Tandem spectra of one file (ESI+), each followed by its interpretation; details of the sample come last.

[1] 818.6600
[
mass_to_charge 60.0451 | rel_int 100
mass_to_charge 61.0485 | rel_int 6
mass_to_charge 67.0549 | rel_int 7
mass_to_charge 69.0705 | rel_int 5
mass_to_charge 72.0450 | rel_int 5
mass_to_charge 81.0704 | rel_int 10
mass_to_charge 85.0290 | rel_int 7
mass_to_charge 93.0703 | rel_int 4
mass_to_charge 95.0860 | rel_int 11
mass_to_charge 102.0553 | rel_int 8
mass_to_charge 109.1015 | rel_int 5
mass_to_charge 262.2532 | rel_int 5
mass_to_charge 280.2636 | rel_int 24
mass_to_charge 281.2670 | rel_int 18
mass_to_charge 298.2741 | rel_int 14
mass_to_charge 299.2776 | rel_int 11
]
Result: By mass alone: 109.1015 C8H13+, 102.0553 C4H8NO2+, 95.0860 C7H11+, 85.0290 C4H5O2+, 81.0704 C6H9+, 72.0450 C3H6NO+, 69.0705 C5H9+, 67.0549 C5H7+. Observed at 478 s.

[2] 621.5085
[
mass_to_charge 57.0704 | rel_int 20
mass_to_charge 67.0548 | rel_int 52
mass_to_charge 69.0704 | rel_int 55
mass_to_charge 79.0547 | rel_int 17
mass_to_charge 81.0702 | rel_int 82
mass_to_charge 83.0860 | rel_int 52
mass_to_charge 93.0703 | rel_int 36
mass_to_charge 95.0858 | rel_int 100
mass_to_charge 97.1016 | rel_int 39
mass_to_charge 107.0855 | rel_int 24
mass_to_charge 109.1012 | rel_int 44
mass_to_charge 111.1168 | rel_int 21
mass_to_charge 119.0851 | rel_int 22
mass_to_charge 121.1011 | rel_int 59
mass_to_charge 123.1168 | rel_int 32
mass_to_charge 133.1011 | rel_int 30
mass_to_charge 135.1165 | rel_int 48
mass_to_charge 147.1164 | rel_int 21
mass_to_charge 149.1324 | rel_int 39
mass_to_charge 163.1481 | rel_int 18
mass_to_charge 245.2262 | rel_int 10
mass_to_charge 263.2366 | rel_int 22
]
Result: By mass alone: 149.1324 C11H17+, 109.1012 C8H13+, 97.1016 C7H13+, 95.0858 C7H11+, 83.0860 C6H11+, 81.0702 C6H9+, 69.0704 C5H9+, 67.0548 C5H7+. Observed at 550 s.

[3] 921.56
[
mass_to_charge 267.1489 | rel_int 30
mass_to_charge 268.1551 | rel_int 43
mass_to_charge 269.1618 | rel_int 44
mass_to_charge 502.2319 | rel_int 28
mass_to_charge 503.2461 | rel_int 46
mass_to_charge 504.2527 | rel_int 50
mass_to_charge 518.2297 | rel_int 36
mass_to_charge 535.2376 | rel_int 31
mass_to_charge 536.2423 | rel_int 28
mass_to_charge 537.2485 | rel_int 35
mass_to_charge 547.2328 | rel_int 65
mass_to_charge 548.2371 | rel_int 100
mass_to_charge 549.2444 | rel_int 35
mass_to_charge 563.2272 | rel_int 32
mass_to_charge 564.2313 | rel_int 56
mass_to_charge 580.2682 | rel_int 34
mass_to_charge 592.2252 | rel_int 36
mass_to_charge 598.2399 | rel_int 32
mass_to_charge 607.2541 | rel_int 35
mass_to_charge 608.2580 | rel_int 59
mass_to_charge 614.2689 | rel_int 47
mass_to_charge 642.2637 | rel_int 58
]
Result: No confident match or formula. Observed at 564 s.

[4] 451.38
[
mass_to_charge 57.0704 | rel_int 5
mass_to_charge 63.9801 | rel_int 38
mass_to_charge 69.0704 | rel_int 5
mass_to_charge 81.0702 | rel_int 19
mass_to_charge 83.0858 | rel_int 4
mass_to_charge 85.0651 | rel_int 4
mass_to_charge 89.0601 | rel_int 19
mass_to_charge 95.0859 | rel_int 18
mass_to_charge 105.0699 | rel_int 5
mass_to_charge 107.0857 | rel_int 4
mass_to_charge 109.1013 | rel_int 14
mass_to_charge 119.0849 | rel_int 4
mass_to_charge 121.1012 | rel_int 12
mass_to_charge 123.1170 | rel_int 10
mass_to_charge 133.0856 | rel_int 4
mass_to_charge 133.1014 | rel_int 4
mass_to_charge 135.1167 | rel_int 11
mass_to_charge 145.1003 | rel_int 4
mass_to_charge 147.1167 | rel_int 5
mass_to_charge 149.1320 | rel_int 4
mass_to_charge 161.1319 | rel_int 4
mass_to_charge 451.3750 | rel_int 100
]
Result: By mass alone: 147.1167 C11H15+, 123.1170 C9H15+, 109.1013 C8H13+, 105.0699 C8H9+, 95.0859 C7H11+, 89.0601 C4H9O2+, 81.0702 C6H9+, 69.0704 C5H9+. Observed at 496 s.

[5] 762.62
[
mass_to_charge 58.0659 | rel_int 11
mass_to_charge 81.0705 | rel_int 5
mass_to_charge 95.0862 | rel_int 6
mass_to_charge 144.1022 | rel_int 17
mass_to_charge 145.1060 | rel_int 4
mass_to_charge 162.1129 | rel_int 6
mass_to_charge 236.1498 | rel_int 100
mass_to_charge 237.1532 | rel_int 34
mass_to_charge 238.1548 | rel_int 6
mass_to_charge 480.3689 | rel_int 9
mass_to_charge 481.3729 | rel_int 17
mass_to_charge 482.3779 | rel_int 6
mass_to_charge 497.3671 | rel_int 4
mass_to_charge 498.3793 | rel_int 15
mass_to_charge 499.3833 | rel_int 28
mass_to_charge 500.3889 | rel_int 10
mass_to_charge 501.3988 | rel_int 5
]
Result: By mass alone: 162.1129 C7H16NO3+, 144.1022 C7H14NO2+, 95.0862 C7H11+. Observed at 528 s.

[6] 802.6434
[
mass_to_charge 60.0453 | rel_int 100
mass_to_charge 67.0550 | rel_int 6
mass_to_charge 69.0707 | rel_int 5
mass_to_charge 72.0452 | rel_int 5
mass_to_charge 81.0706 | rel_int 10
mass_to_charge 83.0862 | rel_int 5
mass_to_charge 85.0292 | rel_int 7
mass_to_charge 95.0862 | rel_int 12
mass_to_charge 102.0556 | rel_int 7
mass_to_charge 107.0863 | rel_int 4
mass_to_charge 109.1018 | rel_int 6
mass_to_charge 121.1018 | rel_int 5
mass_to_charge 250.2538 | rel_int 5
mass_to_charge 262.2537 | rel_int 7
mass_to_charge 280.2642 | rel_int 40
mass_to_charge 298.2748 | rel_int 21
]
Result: By mass alone: 109.1018 C8H13+, 102.0556 C4H8NO2+, 95.0862 C7H11+. Observed at 472 s.

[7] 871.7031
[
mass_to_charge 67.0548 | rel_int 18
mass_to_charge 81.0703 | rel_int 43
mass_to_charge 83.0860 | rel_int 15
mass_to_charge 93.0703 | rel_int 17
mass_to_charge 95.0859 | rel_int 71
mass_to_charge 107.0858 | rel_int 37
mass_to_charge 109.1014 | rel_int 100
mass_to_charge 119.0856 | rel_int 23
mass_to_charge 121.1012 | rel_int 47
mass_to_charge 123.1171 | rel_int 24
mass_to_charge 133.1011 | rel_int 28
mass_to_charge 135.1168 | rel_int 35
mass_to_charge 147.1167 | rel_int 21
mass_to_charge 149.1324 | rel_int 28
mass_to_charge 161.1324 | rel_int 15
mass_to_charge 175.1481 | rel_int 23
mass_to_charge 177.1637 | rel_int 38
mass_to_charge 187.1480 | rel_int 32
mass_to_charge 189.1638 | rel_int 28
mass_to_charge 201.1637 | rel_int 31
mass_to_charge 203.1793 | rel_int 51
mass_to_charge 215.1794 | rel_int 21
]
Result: By mass alone: 149.1324 C11H17+, 133.1011 C10H13+, 123.1171 C9H15+, 119.0856 C9H11+, 109.1014 C8H13+, 107.0858 C8H11+, 95.0859 C7H11+, 81.0703 C6H9+. Observed at 486 s.

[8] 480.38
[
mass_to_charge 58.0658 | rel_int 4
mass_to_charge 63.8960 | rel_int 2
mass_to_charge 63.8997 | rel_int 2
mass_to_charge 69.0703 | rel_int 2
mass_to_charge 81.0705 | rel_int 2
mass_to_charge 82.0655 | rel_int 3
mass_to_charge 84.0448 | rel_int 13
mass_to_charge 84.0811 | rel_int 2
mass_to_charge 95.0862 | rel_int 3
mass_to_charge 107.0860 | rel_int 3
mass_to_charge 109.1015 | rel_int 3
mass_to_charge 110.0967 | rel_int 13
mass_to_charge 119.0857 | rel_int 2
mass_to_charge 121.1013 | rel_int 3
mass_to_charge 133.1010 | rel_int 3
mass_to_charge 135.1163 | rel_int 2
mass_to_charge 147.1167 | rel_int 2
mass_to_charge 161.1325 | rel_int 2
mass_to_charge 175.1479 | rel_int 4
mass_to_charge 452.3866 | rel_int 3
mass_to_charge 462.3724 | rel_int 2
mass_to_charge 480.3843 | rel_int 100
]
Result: By mass alone: 133.1010 C10H13+, 110.0967 C7H12N+, 109.1015 C8H13+, 107.0860 C8H11+, 95.0862 C7H11+, 84.0448 C4H6NO+, 82.0655 C5H8N+, 58.0658 C3H8N+. Observed at 470 s.

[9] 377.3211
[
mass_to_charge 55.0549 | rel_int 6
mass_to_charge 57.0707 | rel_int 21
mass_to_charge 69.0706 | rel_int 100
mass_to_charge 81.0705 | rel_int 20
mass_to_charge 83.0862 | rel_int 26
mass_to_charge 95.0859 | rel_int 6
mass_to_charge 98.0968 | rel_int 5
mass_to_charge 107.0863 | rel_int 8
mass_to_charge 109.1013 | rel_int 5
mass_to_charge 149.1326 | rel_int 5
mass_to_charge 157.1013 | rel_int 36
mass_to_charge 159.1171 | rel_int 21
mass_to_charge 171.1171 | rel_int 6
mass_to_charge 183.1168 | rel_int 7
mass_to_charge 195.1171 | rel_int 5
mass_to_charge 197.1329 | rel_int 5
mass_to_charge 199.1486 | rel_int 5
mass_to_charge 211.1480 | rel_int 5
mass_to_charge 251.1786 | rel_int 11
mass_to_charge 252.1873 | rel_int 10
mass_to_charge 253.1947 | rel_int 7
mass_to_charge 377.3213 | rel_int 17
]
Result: By mass alone: 171.1171 C13H15+, 159.1171 C12H15+, 157.1013 C12H13+, 149.1326 C11H17+, 109.1013 C8H13+, 95.0859 C7H11+, 83.0862 C6H11+, 81.0705 C6H9+. Observed at 553 s.

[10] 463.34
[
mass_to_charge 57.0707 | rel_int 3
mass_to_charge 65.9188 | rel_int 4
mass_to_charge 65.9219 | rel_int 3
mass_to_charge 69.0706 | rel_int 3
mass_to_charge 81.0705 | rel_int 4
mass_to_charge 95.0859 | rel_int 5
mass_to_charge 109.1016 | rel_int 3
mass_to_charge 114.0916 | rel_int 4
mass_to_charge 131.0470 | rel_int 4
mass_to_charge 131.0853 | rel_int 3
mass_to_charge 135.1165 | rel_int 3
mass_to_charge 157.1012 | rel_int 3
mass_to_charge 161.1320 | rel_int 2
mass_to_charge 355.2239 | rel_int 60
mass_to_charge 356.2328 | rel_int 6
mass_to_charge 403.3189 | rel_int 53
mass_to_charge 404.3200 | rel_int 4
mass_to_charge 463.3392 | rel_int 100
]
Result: By mass alone: 114.0916 C6H12NO+, 95.0859 C7H11+, 81.0705 C6H9+. Observed at 462 s.

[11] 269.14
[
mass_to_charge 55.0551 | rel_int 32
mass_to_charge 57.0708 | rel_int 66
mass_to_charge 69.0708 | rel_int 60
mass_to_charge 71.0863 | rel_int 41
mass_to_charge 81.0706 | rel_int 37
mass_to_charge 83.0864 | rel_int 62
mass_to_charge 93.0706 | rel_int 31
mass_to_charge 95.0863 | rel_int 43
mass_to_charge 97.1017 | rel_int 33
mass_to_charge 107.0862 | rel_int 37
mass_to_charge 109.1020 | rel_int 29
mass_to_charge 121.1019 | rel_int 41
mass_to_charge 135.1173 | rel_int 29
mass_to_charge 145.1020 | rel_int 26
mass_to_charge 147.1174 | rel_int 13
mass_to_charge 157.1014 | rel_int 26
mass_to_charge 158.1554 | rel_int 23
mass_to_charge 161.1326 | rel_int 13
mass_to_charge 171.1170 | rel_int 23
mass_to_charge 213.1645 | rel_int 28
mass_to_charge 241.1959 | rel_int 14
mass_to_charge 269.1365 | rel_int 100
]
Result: By mass alone: 161.1326 C12H17+, 147.1174 C11H15+, 107.0862 C8H11+, 97.1017 C7H13+. Observed at 452 s.

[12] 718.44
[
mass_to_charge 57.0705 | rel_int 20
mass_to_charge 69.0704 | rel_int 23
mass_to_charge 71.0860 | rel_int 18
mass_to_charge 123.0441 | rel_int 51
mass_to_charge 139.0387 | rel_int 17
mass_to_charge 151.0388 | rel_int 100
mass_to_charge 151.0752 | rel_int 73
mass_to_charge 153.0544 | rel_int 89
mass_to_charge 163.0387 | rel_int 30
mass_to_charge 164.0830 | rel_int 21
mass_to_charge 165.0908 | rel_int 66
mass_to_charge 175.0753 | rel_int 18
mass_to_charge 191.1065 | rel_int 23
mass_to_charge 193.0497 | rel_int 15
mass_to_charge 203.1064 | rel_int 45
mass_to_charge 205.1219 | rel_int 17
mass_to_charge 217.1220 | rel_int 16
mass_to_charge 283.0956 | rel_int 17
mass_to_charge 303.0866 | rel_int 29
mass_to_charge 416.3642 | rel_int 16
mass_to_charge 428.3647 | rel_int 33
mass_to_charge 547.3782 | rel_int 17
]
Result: By mass alone: 153.0544 C8H9O3+, 139.0387 C7H7O3+, 123.0441 C7H7O2+, 71.0860 C5H11+, 69.0704 C5H9+, 57.0705 C4H9+. Observed at 496 s.

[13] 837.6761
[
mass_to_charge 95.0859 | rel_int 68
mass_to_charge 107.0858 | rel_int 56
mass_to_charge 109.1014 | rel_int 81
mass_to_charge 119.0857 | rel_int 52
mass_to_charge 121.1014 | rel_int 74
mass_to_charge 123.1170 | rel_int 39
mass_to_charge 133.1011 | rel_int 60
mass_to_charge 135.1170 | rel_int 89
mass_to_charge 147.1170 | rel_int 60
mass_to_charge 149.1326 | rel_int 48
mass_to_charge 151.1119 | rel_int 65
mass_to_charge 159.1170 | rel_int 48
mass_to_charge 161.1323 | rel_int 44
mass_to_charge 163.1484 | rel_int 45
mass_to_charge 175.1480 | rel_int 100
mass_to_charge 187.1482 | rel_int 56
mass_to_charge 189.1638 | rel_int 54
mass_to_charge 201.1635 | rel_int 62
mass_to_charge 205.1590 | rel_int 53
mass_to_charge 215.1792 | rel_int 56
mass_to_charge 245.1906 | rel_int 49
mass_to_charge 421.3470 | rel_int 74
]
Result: By mass alone: 151.1119 C10H15O+, 149.1326 C11H17+, 147.1170 C11H15+, 133.1011 C10H13+, 119.0857 C9H11+, 109.1014 C8H13+, 107.0858 C8H11+, 95.0859 C7H11+. Observed at 471 s.

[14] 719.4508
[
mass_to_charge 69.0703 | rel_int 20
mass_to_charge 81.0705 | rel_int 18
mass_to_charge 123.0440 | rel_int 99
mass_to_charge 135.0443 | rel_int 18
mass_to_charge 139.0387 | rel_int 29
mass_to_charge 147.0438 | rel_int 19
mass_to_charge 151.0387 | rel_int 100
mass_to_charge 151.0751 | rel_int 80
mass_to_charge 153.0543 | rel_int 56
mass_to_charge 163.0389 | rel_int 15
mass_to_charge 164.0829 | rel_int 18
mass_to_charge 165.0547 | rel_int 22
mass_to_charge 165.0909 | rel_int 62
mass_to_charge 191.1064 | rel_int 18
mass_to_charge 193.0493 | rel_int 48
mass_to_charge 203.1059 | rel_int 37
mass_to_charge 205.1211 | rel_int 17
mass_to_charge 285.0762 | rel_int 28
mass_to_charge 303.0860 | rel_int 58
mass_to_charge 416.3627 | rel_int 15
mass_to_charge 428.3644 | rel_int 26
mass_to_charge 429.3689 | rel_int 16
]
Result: By mass alone: 139.0387 C7H7O3+, 123.0440 C7H7O2+, 81.0705 C6H9+, 69.0703 C5H9+. Observed at 497 s.

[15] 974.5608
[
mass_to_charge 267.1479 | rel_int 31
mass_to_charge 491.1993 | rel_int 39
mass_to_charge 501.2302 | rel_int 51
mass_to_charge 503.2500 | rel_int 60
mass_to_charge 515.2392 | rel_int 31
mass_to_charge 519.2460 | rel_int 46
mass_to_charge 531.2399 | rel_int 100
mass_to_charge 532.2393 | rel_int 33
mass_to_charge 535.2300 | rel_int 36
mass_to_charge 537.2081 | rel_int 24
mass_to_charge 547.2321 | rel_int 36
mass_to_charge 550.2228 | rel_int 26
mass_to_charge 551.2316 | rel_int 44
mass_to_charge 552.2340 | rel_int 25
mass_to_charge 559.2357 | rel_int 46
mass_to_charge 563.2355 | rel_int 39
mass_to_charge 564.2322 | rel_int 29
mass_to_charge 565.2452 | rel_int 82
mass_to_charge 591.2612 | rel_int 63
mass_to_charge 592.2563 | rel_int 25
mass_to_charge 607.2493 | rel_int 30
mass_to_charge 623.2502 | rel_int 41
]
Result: No confident match or formula. Observed at 565 s.

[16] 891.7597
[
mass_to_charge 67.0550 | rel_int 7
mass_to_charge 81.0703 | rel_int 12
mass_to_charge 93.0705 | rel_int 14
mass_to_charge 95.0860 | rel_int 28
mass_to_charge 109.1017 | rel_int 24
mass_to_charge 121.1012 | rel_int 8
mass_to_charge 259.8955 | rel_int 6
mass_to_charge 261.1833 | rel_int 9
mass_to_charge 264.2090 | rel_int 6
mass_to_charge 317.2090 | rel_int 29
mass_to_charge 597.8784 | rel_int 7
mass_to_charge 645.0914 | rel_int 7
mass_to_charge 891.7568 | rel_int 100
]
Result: By mass alone: 109.1017 C8H13+, 95.0860 C7H11+, 93.0705 C7H9+, 81.0703 C6H9+. Observed at 652 s.

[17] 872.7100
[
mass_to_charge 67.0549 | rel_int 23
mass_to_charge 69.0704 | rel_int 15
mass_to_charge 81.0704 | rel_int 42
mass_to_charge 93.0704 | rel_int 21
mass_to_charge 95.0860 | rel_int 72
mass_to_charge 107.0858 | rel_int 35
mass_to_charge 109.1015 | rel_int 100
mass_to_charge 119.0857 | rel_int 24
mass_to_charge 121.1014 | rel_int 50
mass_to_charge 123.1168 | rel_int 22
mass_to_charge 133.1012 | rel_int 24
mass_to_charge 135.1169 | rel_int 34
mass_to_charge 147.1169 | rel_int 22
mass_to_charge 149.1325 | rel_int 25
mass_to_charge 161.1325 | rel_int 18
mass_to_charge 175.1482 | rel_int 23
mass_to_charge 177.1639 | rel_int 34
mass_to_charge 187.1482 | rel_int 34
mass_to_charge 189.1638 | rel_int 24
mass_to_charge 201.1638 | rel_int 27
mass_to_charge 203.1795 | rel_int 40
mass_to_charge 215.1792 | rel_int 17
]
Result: By mass alone: 149.1325 C11H17+, 133.1012 C10H13+, 119.0857 C9H11+, 109.1015 C8H13+, 107.0858 C8H11+, 95.0860 C7H11+, 81.0704 C6H9+, 67.0549 C5H7+. Observed at 487 s.

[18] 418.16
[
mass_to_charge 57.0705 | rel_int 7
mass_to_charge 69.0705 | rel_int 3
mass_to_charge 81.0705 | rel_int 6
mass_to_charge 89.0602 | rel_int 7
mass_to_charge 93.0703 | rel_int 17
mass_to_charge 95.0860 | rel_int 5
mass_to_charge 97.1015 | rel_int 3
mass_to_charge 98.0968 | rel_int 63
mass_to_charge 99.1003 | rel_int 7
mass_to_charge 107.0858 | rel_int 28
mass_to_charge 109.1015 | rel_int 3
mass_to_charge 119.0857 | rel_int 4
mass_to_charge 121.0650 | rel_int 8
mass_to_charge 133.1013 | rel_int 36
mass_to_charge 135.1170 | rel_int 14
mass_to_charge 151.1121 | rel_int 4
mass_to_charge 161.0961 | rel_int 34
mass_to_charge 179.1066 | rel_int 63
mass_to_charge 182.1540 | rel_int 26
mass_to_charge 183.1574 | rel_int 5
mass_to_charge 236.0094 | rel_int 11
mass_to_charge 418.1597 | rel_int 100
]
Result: [M+Na]+ of C18H26N4O4S; best candidate, uncertain: CC(C)CC(=O)N1CCCC(COc2cccc3c2C(N)=NS(=O)(=O)N3)C1. The selected precursor is its M+1 isotope peak. Estimated probability 0.59. Observed at 491 s.

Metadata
Source: Euphorbiaceae
MS platform: Q-Exactive Plus
Preparation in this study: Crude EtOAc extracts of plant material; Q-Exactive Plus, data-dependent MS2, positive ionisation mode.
Extract: ethyl acetate
Setting: New Caledonia
Material: plant crude extract
Method: Q-Exactive Plus, ddMS2, positive mode
Study: New Caledonian Euphorbiaceae part1
